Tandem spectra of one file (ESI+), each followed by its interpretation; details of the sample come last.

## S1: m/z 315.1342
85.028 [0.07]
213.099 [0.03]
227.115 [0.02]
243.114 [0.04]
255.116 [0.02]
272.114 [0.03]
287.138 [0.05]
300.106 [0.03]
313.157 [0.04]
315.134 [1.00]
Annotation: Ion C17H19N2O4+, likely [M+H]+ of C17H18N2O4; structure open. Elutes at 4.4 min.

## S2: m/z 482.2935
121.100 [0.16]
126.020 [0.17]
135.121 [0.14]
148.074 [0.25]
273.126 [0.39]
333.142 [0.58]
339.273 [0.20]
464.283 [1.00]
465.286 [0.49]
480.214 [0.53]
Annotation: Losses from the precursor: H2O to 464.283. Formula: undetermined. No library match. Elutes at 4.5 min.

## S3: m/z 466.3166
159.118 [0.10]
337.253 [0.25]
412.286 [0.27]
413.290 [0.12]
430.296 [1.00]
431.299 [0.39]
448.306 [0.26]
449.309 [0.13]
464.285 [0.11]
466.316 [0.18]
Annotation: Ion formula C26H44NO6+; adduct and structure open. Elutes at 4.6 min.

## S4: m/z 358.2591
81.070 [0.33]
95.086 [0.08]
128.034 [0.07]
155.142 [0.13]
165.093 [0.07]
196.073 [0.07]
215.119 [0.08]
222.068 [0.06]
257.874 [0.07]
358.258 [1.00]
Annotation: Tentative composition C19H36NO5+. A better scan would help confirm this. Elutes at 4.5 min.

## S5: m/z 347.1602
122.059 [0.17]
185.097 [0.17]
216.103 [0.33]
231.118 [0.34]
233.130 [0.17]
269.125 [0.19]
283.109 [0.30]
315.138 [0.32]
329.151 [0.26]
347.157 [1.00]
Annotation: Formula: undetermined. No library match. Elutes at 4.2 min.

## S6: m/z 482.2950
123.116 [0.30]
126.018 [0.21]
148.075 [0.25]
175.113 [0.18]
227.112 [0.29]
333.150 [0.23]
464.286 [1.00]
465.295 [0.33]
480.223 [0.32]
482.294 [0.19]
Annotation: Low-mass fragments fit 148.075 C9H10NO+, 126.018 C5H4NO3+. Formula: undetermined. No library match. Elutes at 4.5 min.

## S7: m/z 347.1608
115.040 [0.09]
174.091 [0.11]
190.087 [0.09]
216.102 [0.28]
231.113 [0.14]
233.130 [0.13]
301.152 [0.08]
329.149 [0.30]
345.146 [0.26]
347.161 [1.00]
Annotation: Ion formula C18H23N2O5+; adduct and structure open. A better scan would help confirm this. Elutes at 4.2 min.

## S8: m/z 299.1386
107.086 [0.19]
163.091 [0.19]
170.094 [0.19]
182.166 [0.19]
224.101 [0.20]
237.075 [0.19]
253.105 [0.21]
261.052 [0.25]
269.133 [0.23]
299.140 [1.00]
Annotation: Tentative composition C17H19N2O3+. A better scan would help confirm this. Much of the strong signal is not assigned to this ion. Elutes at 4.4 min.

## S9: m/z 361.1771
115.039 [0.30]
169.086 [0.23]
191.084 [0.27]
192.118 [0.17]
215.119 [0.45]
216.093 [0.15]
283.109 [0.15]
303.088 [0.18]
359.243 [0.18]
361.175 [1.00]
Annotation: Losses from the precursor: C6H10O4 to 215.119. Low-mass fragments fit 169.086 C9H13O3+, 115.039 C5H7O3+. Formula: undetermined. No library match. Elutes at 4.5 min.

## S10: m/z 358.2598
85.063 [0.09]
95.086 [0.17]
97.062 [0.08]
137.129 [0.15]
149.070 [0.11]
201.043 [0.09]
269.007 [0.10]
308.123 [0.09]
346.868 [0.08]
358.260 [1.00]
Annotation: Tentative composition C19H36NO5+. A better scan would help confirm this. Elutes at 4.4 min.

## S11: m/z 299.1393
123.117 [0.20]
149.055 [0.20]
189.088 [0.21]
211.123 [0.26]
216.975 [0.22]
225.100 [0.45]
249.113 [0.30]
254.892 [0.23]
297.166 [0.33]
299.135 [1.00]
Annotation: Low-mass fragments fit 123.117 C9H15+. Formula: undetermined. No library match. Elutes at 4.2 min.

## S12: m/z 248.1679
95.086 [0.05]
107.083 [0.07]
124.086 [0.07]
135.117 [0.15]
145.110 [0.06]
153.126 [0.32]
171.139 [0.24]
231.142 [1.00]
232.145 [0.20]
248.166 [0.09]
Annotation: Tentative composition C12H26NO2S+. A better scan would help confirm this. Elutes at 4.1 min.

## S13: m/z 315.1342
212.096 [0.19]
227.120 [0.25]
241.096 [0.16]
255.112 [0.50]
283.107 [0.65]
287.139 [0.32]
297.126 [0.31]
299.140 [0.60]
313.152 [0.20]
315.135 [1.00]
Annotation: Ion C17H19N2O4+, likely [M+H]+ of C17H18N2O4; structure open. Elutes at 4.2 min.

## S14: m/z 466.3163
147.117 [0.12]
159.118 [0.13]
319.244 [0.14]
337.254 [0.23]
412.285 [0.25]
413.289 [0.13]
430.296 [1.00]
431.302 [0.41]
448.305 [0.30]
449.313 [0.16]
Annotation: Tentatively glycohyocholic acid, CC(CCC(=O)NCC(=O)O)C1CCC2C3C(O)C(O)C4CC(O)CCC4(C)C3CCC12C or a related isomer (C26H43NO6, [M+H]+). Class: Steroids and steroid derivatives. Elutes at 4.5 min.
Peak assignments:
- 147.117 C11H15+
- 412.285 C26H38NO3+ (loss of 3 H2O)
- 413.289 C23H41O6+ (loss of C3H3N)
- 430.296 C26H40NO4+ (loss of 2 H2O)
- 448.305 C26H42NO5+ (loss of H2O)
- 449.313 C26H43NO5+•

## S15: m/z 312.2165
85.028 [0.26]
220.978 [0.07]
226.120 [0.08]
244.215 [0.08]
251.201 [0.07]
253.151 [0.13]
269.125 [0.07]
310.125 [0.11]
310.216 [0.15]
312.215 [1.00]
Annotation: Ion formula C17H30NO4+; adduct and structure open. A better scan would help confirm this. Elutes at 4.2 min.

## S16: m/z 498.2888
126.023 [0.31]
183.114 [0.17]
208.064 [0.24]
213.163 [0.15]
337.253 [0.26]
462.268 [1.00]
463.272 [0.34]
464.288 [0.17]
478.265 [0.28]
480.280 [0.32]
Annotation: Ion C26H44NO6S+, likely [M+H]+ of C26H43NO6S; structure open. Elutes at 4.4 min.

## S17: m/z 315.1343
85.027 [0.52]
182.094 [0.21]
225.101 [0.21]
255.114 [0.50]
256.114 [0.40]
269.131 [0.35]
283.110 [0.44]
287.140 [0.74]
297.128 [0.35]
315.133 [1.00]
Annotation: Ion C17H19N2O4+, likely [M+H]+ of C17H18N2O4; structure open. Elutes at 4.3 min.

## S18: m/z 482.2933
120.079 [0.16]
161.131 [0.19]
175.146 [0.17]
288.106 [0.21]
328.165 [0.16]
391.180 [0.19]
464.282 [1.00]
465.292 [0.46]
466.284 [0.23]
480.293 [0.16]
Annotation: Losses from the precursor: H2O to 464.282. Formula: undetermined. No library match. Elutes at 4.4 min.

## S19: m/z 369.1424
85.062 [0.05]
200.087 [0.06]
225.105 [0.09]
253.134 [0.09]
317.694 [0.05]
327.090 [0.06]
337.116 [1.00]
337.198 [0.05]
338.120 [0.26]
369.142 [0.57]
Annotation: Ion C18H22N2NaO5+, likely [M+Na]+ of C18H22N2O5; structure open. This ion alone may not settle the call. Elutes at 4.2 min.
Peak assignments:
- 253.134 C16H17N2O+ (loss of C2H5NaO4)
- 337.116 C17H18N2NaO4+ (loss of CH4O)
- 369.142 C18H22N2NaO5+ (precursor)

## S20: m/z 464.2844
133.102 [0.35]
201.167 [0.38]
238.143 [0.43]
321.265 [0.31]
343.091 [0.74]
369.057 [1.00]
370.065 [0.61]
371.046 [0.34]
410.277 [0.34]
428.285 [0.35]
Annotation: Formula: undetermined. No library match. Elutes at 4.6 min.

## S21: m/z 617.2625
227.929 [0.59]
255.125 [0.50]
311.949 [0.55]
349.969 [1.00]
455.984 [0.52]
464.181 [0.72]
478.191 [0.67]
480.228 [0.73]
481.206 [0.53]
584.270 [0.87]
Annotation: Tentative composition C33H37N4O8+. A better scan would help confirm this. Much of the strong signal is not assigned to this ion. Elutes at 4.1 min.

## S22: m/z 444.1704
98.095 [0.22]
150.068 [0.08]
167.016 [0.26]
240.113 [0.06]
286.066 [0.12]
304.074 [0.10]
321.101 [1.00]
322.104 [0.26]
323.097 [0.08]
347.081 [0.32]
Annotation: Ion C21H26N5O4S+, likely [M+H]+ of C21H25N5O4S; structure open. Elutes at 4.6 min.
Peak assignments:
- 98.095 C6H12N+
- 167.016 C8H7O2S+
- 286.066 C16H14O3S+•
- 304.074 C14H14N3O3S+ (loss of C7H12N2O)
- 321.101 C14H17N4O3S+ (loss of C7H9NO)
- 347.081 C15H15N4O4S+ (loss of C6H11N)
Candidates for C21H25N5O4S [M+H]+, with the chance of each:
- Cc1cnc(C(=O)NCCc2ccc(S(=O)(=O)NC(=O)NC3CC=CCC3)cc2)cn1 (in silico), p=0.19
- something else, p=0.81

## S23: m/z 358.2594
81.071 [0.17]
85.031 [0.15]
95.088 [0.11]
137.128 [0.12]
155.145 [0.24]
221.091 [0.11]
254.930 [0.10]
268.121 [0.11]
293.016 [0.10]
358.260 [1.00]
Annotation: Tentative composition C19H36NO5+. A better scan would help confirm this. Elutes at 4.4 min.

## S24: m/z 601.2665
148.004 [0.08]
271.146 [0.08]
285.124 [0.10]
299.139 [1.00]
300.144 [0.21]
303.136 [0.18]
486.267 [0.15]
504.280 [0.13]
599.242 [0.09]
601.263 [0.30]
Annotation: Ion C33H37N4O7+, likely [M+H]+ of C33H36N4O7; structure open. Class: Tetrapyrroles and derivatives. A better scan would help confirm this. Elutes at 4.5 min.
Peak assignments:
- 299.139 C17H19N2O3+
- 303.136 C19H17N3O+•
- 601.263 C33H37N4O7+ (precursor)

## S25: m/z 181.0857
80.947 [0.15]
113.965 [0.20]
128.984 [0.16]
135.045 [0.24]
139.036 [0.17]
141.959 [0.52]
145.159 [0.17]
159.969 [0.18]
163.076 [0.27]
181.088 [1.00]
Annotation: Formula: undetermined. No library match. Elutes at 4.6 min.

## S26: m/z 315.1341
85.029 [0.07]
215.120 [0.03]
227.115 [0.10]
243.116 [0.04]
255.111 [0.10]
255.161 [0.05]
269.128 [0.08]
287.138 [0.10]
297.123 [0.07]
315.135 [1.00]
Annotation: Ion C17H19N2O4+, likely [M+H]+ of C17H18N2O4; structure open. Elutes at 4.4 min.

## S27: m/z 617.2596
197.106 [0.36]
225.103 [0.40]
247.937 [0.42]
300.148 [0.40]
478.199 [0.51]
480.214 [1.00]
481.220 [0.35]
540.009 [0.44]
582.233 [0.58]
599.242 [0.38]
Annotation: Tentative composition C33H37N4O8+. A better scan would help confirm this. Elutes at 4.2 min.

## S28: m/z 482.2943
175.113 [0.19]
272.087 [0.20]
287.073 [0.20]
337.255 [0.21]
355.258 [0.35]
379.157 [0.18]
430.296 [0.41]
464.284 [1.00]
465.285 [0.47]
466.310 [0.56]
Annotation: Losses from the precursor: H2O to 464.284. Formula: undetermined. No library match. Elutes at 4.5 min.

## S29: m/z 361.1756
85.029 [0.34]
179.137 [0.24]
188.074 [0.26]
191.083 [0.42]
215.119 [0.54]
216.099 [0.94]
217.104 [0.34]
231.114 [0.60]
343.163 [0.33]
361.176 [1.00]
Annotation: Tentative composition C19H25N2O5+. A better scan would help confirm this. Elutes at 4.5 min.

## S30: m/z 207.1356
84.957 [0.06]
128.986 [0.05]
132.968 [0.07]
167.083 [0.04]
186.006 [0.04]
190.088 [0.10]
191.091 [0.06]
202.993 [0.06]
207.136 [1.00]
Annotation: Tentative composition C11H20NaO2+. This ion alone may not settle the call. Elutes at 4.2 min.

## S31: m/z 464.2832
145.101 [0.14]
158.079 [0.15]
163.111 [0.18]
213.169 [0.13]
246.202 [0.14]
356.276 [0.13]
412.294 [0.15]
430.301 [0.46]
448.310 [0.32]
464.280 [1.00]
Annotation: Low-mass fragments fit 163.111 C11H15O+. Formula: undetermined. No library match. Elutes at 4.4 min.

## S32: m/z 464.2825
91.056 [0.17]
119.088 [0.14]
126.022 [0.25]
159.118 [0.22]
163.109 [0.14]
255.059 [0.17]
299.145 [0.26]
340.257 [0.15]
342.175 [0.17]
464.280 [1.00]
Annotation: Ion formula C26H42NO4S+; adduct and structure open. A better scan would help confirm this. Elutes at 4.3 min.

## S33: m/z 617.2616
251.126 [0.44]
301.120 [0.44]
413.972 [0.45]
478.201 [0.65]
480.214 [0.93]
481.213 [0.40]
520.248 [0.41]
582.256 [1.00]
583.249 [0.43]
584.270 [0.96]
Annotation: Tentative composition C33H37N4O8+. A better scan would help confirm this. Elutes at 4.4 min.

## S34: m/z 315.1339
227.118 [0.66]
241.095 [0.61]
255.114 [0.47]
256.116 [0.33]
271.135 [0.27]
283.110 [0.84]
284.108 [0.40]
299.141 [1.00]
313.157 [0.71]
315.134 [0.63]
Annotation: Ion C17H19N2O4+, likely [M+H]+ of C17H18N2O4; structure open. Elutes at 4.2 min.

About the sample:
Organism or sample type: Homo sapiens
Mass spectrometer: maXis 4G
Preparation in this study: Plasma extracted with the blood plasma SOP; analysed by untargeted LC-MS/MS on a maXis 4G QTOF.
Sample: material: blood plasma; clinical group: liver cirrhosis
Study: Nobel twin study blood plasma
